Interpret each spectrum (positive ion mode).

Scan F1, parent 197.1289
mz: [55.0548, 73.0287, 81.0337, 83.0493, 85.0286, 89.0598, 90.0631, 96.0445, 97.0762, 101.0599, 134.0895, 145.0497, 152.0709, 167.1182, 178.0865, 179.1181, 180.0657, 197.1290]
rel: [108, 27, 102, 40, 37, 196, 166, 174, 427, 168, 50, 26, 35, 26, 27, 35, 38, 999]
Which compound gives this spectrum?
Ion formula probably C10H17N2O2+. The call may need more than this one scan. Observed at 0.6 min.
Peaks: 55.0548 C4H7+; 73.0287 C3H5O2+; 81.0337 C5H5O+; 83.0493 C5H7O+; 85.0286 C4H5O2+; 96.0445 C5H6NO+; 97.0762 C5H9N2+; 101.0599 C5H9O2+; 152.0709 C8H10NO2+; 167.1182 C9H15N2O+; 179.1181 C10H15N2O+; 197.1290 precursor

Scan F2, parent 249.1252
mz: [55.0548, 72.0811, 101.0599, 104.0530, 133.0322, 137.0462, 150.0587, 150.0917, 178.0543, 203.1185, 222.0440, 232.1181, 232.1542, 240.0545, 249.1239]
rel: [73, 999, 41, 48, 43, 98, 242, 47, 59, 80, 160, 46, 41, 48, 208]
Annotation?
Fragments with one fitting formula: 72.0811 C4H10N+, 55.0548 C4H7+. Observed at 0.6 min.

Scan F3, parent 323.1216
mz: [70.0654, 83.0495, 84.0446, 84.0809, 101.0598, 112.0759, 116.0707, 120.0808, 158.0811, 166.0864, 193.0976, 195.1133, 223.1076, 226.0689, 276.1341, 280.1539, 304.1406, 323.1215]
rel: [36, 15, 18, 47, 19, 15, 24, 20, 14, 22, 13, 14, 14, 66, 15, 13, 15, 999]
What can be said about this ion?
Ranked ion formulas (unconfirmed): C13H20N2NaO6+ (87% of fragment height). Fragments with one fitting formula: 158.0811 C7H12NO3+, 120.0808 C8H10N+, 116.0707 C5H10NO2+, 112.0759 C6H10NO+, 101.0598 C5H9O2+, 84.0809 C5H10N+, 84.0446 C4H6NO+, 83.0495 C5H7O+, 70.0654 C4H8N+. Observed at 0.6 min.

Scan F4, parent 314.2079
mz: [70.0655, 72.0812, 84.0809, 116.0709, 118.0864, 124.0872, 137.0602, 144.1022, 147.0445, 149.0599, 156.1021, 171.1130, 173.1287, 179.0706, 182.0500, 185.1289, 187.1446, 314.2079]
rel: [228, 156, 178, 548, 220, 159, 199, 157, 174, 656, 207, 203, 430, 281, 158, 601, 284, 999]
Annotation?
Ion formula probably C15H28N3O4+. Another ion of the same compound would help confirm this. Observed at 0.6 min.
Peaks: 70.0655 C4H8N+; 72.0812 C4H10N+; 84.0809 C5H10N+; 116.0709 C5H10NO2+; 118.0864 C5H12NO2+; 124.0872 C6H10N3+; 137.0602 C8H9O2+; 144.1022 C7H14NO2+; 147.0445 C9H7O2+; 149.0599 C9H9O2+; 156.1021 C8H14NO2+; 171.1130 C8H15N2O2+; 173.1287 C8H17N2O2+; 185.1289 C9H17N2O2+; 187.1446 C9H19N2O2+; 314.2079 precursor

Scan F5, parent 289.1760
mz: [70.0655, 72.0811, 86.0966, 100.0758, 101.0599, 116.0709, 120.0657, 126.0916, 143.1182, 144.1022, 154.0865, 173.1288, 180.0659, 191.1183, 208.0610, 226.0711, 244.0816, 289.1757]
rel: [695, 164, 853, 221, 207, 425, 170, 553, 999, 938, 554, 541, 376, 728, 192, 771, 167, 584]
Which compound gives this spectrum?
C13H25N2O5+; most likely C13H24N2O5 as [M+H]+. No structure assigned. Class: Carboxylic acids and derivatives. A better scan would help confirm this. Observed at 0.6 min.
Peaks: 70.0655 C4H8N+; 72.0811 C4H10N+; 86.0966 C5H12N+; 100.0758 C5H10NO+; 101.0599 C5H9O2+; 116.0709 C5H10NO2+; 120.0657 C4H10NO3+; 126.0916 C7H12NO+; 143.1182 C7H15N2O+; 144.1022 C7H14NO2+; 154.0865 C8H12NO2+; 173.1288 C8H17N2O2+; 191.1183 C11H15N2O+; 289.1757 precursor

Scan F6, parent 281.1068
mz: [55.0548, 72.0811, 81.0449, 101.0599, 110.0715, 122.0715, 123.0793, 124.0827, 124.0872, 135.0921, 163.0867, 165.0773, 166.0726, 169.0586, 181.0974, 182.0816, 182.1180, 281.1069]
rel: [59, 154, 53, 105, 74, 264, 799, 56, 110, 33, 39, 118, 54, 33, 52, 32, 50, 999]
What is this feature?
Tentatively Cc1ncc(Cn2c(C)c(CCO)sc2=O)c(N)n1 (C12H16N4O2S, [M+H]+). Observed at 0.6 min.
Structure candidates, most likely first: Cc1ncc(Cn2c(C)c(CCO)sc2=O)c(N)n1 as [M+H]+: 0.50; Cc1ncc(C[n+]2csc(CCOO)c2C)c(N)n1 as [M]+: 0.06; CC1=C(CCO)S(=O)C=[N+]1Cc1cnc(C)nc1N as [M]+: 0.04; Cc1ncc(C[n+]2csc(C(O)CO)c2C)c(N)n1 as [M]+: 0.03; other: 0.37
Peaks: 55.0548 C4H7+; 72.0811 C4H10N+; 81.0449 C4H5N2+; 101.0599 C5H9O2+; 110.0715 C5H8N3+; 122.0715 C6H8N3+; 123.0793 C6H9N3+•; 124.0872 C6H10N3+; 135.0921 C8H11N2+; 163.0867 C9H11N2O+; 165.0773 C7H9N4O+; 181.0974 C9H13N2O2+; 182.1180 C10H16NO2+; 281.1069 precursor

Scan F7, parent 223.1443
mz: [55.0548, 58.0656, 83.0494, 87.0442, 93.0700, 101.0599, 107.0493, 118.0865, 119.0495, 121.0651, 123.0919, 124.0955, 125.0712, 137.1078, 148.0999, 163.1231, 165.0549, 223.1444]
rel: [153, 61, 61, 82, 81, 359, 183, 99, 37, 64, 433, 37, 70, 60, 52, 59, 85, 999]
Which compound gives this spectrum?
Composition C12H19N2O2+; not identified further. A better scan would help confirm this. Observed at 0.6 min.
Peaks: 55.0548 C4H7+; 58.0656 C3H8N+; 83.0494 C5H7O+; 87.0442 C4H7O2+; 93.0700 C7H9+; 101.0599 C5H9O2+; 107.0493 C7H7O+; 118.0865 C5H12NO2+; 119.0495 C8H7O+; 121.0651 C8H9O+; 123.0919 C7H11N2+; 125.0712 C6H9N2O+; 137.1078 C8H13N2+; 148.0999 C9H12N2+•; 163.1231 C10H15N2+; 223.1444 precursor

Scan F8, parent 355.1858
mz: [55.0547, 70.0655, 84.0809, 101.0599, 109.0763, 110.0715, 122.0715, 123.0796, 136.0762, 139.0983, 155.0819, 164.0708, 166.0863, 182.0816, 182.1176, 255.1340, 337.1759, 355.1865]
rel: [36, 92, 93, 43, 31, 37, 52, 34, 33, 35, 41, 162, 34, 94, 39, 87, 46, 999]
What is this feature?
Ion formula probably C17H27N2O6+. A better scan would help confirm this. Observed at 0.7 min.
Peaks: 55.0547 C4H7+; 70.0655 C4H8N+; 84.0809 C5H10N+; 101.0599 C5H9O2+; 109.0763 C6H9N2+; 136.0762 C8H10NO+; 155.0819 C7H11N2O2+; 164.0708 C9H10NO2+; 166.0863 C9H12NO2+; 182.0816 C9H12NO3+; 182.1176 C10H16NO2+; 255.1340 C12H19N2O4+; 337.1759 C17H25N2O5+; 355.1865 precursor

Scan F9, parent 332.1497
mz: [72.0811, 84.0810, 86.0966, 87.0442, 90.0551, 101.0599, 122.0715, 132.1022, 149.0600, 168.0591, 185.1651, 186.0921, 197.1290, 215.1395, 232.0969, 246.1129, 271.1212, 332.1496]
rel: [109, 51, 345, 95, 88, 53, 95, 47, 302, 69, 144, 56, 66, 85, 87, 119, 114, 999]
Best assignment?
Ion formula probably C18H22NO5+. Observed at 0.7 min.
Peaks: 72.0811 C4H10N+; 84.0810 C5H10N+; 86.0966 C5H12N+; 87.0442 C4H7O2+; 90.0551 C3H8NO2+; 101.0599 C5H9O2+; 132.1022 C6H14NO2+; 149.0600 C9H9O2+; 186.0921 C12H12NO+; 232.0969 C13H14NO3+; 246.1129 C14H16NO3+; 271.1212 C16H17NO3+•; 332.1496 precursor

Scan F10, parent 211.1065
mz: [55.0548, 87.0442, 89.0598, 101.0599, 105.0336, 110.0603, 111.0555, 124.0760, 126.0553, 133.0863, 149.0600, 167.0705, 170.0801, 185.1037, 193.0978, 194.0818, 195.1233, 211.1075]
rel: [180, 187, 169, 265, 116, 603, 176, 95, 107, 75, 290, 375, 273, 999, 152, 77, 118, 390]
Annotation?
Ion formula probably C8H16N2NaO3+. The call may need more than this one scan. Observed at 0.7 min.

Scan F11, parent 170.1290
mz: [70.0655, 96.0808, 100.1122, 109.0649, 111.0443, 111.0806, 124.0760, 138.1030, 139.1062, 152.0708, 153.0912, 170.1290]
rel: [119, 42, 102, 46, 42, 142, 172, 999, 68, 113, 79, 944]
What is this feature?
Ion formula probably C8H16N3O+. Observed at 0.7 min.
Peaks: 70.0655 C4H8N+; 96.0808 C6H10N+; 100.1122 C6H14N+; 109.0649 C7H9O+; 111.0806 C7H11O+; 124.0760 C7H10NO+; 138.1030 C7H12N3+; 170.1290 precursor

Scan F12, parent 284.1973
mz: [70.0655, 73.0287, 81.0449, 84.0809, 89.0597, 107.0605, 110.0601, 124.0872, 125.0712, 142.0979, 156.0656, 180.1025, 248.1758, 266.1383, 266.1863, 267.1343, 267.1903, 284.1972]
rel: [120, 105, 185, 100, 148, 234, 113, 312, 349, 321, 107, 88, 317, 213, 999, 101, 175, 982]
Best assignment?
C14H26N3O3+; most likely C14H25N3O3 as [M+H]+. No structure assigned. A better scan would help confirm this. Observed at 0.7 min.
Peaks: 70.0655 C4H8N+; 73.0287 C3H5O2+; 81.0449 C4H5N2+; 84.0809 C5H10N+; 107.0605 C6H7N2+; 110.0601 C6H8NO+; 124.0872 C6H10N3+; 125.0712 C6H9N2O+; 142.0979 C6H12N3O+; 156.0656 C7H10NO3+; 180.1025 C10H14NO2+; 248.1758 C14H22N3O+; 266.1863 C14H24N3O2+; 284.1972 precursor

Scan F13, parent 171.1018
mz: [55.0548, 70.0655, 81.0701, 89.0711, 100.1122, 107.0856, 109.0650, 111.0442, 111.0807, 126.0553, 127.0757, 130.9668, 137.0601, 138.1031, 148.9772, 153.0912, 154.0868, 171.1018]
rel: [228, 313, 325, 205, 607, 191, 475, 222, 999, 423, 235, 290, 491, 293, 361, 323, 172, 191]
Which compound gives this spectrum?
Losses from the precursor: H2O to 153.0912, C2H4O2 to 111.0807, CH2O2 + H2O to 107.0856. Fragments with one fitting formula: 138.1031 C7H12N3+, 127.0757 C7H11O2+, 126.0553 C6H8NO2+, 111.0807 C7H11O+, 111.0442 C6H7O2+, 109.0650 C7H9O+, 107.0856 C8H11+, 81.0701 C6H9+, 55.0548 C4H7+. Observed at 0.8 min.

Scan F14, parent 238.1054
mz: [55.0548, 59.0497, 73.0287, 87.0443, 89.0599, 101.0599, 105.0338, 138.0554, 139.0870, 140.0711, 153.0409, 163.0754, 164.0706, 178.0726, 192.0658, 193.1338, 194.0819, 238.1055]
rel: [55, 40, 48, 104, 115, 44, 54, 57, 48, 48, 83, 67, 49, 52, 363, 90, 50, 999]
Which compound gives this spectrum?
Ion formula probably C10H17NNaO4+. Another ion of the same compound would help confirm this. Observed at 0.8 min.
Peaks: 55.0548 C4H7+; 59.0497 C3H7O+; 73.0287 C3H5O2+; 87.0443 C4H7O2+; 89.0599 C4H9O2+; 101.0599 C5H9O2+; 105.0338 C7H5O+; 138.0554 C7H8NO2+; 140.0711 C7H10NO2+; 163.0754 C10H11O2+; 164.0706 C9H10NO2+; 238.1055 precursor

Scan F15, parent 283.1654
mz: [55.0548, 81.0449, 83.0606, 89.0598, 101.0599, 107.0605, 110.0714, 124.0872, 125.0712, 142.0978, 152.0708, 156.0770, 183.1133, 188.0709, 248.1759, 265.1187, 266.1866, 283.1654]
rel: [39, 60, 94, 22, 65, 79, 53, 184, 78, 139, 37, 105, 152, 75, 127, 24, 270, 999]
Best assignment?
Composition C14H23N2O4+; not identified further. A better scan would help confirm this. Observed at 0.8 min.

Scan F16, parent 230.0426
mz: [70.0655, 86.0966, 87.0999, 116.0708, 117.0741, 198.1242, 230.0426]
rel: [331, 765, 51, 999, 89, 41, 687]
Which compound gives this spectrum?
Composition C10H9NNaO4+; not identified further. Another ion of the same compound would help confirm this. Some main peaks are unassigned, so the spectrum may be mixed. Observed at 0.8 min.

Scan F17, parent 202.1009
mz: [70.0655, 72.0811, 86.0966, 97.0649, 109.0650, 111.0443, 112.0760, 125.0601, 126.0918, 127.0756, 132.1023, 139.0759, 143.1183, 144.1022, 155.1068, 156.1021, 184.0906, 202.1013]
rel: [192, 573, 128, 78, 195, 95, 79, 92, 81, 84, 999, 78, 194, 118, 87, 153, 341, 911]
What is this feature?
Losses from the precursor: H2O to 184.0906. Fragments with one fitting formula: 155.1068 C9H15O2+, 143.1183 C7H15N2O+, 127.0756 C7H11O2+, 126.0918 C7H12NO+, 112.0760 C6H10NO+, 109.0650 C7H9O+, 97.0649 C6H9O+, 86.0966 C5H12N+, 72.0811 C4H10N+, 70.0655 C4H8N+. Observed at 0.8 min.

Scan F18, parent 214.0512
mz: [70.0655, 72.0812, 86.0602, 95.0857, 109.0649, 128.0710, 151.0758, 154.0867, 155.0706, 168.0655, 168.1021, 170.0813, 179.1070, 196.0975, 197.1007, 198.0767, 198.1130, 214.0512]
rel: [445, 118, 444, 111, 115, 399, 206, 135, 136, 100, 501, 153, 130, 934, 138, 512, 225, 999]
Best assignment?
Composition C7H13NNaO3S+; not identified further. Another ion of the same compound would help confirm this. Observed at 0.9 min.

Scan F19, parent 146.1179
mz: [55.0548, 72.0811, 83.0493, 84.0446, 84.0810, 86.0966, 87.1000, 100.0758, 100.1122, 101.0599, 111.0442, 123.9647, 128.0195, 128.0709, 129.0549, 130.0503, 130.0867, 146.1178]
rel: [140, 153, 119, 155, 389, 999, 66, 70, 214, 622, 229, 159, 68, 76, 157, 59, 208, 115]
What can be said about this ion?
Composition C7H16NO2+; not identified further. A better scan would help confirm this. Observed at 0.9 min.
Peaks: 55.0548 C4H7+; 72.0811 C4H10N+; 83.0493 C5H7O+; 84.0446 C4H6NO+; 84.0810 C5H10N+; 86.0966 C5H12N+; 100.0758 C5H10NO+; 100.1122 C6H14N+; 101.0599 C5H9O2+; 130.0867 C6H12NO2+; 146.1178 precursor

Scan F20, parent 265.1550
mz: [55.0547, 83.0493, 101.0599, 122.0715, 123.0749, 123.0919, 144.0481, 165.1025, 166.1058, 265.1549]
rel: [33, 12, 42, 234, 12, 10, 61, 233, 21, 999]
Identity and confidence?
Composition C14H21N2O3+; not identified further. A better scan would help confirm this. Observed at 1.0 min.
Peaks: 55.0547 C4H7+; 83.0493 C5H7O+; 101.0599 C5H9O2+; 123.0919 C7H11N2+; 165.1025 C9H13N2O+; 265.1549 precursor

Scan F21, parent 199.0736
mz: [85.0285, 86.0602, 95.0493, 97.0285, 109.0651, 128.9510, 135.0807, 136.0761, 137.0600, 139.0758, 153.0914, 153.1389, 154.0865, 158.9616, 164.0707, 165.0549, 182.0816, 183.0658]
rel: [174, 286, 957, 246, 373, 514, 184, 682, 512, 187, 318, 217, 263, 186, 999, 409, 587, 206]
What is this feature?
Fragments with one fitting formula: 136.0761 C8H10NO+, 135.0807 C9H11O+, 109.0651 C7H9O+, 97.0285 C5H5O2+, 95.0493 C6H7O+, 85.0285 C4H5O2+. Observed at 1.0 min.

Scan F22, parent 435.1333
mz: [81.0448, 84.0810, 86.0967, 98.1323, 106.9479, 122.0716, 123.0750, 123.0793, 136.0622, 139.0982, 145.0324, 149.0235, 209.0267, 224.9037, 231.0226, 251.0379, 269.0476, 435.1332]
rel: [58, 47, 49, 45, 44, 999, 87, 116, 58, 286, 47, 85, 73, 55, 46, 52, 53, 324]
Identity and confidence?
C19H23N4O6S+; most likely C19H22N4O6S as [M+H]+. No structure assigned. Observed at 1.0 min.
Structure candidates, most likely first: CC(=C(CCOC(=O)CO)SC(=O)c1ccco1)N(C=O)Cc1cnc(C)nc1N as [M+H]+ (in silico): 0.09; Cc1ncc(C[n+]2csc(CCOC(=O)C=C(CCC(=O)O)C(=O)O)c2C)c(N)n1 as [M]+ (in silico): 0.04; other: 0.87
Peaks: 81.0448 C4H5N2+; 84.0810 C5H10N+; 86.0967 C5H12N+; 122.0716 C6H8N3+; 123.0793 C6H9N3+•; 139.0982 C6H11N4+; 145.0324 C6H9O2S+; 149.0235 C8H5O3+; 209.0267 C10H9O3S+; 251.0379 C12H11O4S+; 435.1332 precursor

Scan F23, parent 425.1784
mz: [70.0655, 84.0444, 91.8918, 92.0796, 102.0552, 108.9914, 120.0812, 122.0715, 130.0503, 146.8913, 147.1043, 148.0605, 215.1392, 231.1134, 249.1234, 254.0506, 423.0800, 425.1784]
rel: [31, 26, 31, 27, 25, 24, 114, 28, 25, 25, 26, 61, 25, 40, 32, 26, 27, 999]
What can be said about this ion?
Fragments with one fitting formula: 130.0503 C5H8NO3+, 122.0715 C6H8N3+, 120.0812 C8H10N+, 102.0552 C4H8NO2+, 84.0444 C4H6NO+, 70.0655 C4H8N+. Observed at 1.1 min.

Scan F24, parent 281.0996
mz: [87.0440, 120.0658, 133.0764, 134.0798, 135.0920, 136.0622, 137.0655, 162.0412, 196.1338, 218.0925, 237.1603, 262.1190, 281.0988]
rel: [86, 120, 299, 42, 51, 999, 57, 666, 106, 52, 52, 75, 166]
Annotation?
Tentatively 3-hydroxy-2-(7H-purin-6-ylcarbamoylamino)butanoic acid, CC(O)C(NC(=O)Nc1ncnc2nc[nH]c12)C(=O)O (C10H12N6O4, [M+H]+). Observed at 1.1 min.
Structure candidates for C10H12N6O4 [M+H]+, most likely first: 3-hydroxy-2-(7H-purin-6-ylcarbamoylamino)butanoic acid, CC(O)C(NC(=O)Nc1ncnc2nc[nH]c12)C(=O)O: 0.61; other: 0.39
Peaks: 87.0440 C4H7O2+; 120.0658 C4H10NO3+; 133.0764 C8H9N2+; 135.0920 C8H11N2+; 136.0622 C5H6N5+; 162.0412 C6H4N5O+; 281.0988 precursor

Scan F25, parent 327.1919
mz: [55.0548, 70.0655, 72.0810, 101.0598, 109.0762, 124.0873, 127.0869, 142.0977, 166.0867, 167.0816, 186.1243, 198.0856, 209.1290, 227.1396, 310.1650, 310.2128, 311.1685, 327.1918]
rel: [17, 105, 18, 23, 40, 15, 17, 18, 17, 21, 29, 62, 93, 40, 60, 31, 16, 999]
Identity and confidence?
Ion formula probably C16H27N2O5+. Observed at 1.1 min.
Peaks: 55.0548 C4H7+; 70.0655 C4H8N+; 72.0810 C4H10N+; 101.0598 C5H9O2+; 109.0762 C6H9N2+; 127.0869 C6H11N2O+; 166.0867 C9H12NO2+; 167.0816 C8H11N2O2+; 209.1290 C11H17N2O2+; 227.1396 C11H19N2O3+; 310.1650 C16H24NO5+; 327.1918 precursor

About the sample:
Species: Homo sapiens
MS platform: Q Exactive
Study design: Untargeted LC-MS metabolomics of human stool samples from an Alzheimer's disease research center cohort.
Material: stool
Dataset: U19 Stanford ADRC Samples
Accession: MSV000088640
